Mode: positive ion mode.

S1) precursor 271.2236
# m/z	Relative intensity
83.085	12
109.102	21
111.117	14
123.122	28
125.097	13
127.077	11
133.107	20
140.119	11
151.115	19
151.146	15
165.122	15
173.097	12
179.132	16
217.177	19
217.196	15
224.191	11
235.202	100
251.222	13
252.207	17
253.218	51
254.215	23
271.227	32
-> Ion formula C16H31O3+; adduct and structure open. This scan alone may not settle the call. RT 6.2 min.

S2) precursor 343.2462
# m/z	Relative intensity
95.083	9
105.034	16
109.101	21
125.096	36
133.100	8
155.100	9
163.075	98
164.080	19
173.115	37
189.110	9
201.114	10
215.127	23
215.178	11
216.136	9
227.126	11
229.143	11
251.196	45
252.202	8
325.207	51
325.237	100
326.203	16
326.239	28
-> Ion formula probably C19H35O5+. The call may need more than this one scan. RT 5.4 min.
Structure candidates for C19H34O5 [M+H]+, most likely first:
  2,2,14,14-tetramethyl-8-oxopentadecanedioic acid, CC(C)(CCCCCC(=O)CCCCCC(C)(C)C(=O)O)C(=O)O, p=0.15
  not listed, p=0.85
Peak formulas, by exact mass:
  325.237 C19H33O4+ (loss of H2O)
  229.143 C12H21O4+ (loss of C7H14O)
  227.126 C12H19O4+ (loss of C7H16O)
  215.178 C16H23+ (loss of C3H12O5)
  215.127 C11H19O4+ (loss of C8H16O)
  201.114 C10H17O4+ (loss of C9H18O)
  163.075 C10H11O2+ (loss of C9H24O3)
  133.100 C10H13+
  125.096 C8H13O+
  109.101 C8H13+
  105.034 C7H5O+

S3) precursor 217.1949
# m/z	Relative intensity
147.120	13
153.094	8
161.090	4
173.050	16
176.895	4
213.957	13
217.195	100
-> Ion formula probably C16H25+. This scan alone may not settle the call. RT 5.6 min.

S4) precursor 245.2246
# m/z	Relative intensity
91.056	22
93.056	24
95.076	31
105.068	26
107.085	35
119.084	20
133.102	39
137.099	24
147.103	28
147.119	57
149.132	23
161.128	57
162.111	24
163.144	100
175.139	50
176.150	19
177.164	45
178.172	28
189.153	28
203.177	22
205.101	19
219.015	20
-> Losses from the precursor: C3H6 to 203.177, C5H8 to 177.164. RT 5.8 min.

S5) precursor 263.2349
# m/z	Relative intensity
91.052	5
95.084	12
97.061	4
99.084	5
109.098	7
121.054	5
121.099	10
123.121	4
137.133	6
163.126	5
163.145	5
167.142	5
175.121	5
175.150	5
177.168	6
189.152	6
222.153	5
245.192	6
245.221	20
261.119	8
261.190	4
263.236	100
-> Ion formula C18H31O+; adduct and structure open. This scan alone may not settle the call. RT 5.7 min.

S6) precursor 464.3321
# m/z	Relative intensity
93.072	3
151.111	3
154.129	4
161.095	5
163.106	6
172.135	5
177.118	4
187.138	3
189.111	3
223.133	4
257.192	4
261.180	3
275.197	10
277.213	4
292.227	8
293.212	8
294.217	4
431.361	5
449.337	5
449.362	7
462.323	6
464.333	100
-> Fragments with one fitting formula: 172.135 C9H18NO2+, 93.072 C7H9+. RT 6.2 min.

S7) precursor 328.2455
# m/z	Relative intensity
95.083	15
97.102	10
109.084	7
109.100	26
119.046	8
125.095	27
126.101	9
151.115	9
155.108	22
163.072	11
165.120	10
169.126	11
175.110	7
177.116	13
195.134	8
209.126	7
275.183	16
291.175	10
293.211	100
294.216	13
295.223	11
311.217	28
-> Ion formula probably C18H34NO4+. RT 5.8 min.
Peak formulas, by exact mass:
  293.211 C18H29O3+ (loss of H2O + NH3)
  175.110 C12H15O+ (loss of C6H19NO3)
  155.108 C9H15O2+ (loss of C9H19NO2)
  125.095 C8H13O+
  109.100 C8H13+
  97.102 C7H13+

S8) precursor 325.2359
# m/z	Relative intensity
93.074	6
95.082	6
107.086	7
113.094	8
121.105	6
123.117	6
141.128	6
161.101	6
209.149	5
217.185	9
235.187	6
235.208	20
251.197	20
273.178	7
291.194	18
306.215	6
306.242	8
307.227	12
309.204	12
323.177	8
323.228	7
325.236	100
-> Losses from the precursor: H2O to 307.227. RT 5.3 min.

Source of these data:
Source: Homo sapiens
Mass spectrometer: maXis
Preparation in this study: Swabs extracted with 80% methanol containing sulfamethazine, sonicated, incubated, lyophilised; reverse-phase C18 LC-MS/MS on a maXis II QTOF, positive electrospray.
Sample: clinical group: deceased; treatment: decomposition of donor body outdoors; method: reverse phase C18, positive ESI, maXis II; extract: 80% methanol; material: skin swab
Project: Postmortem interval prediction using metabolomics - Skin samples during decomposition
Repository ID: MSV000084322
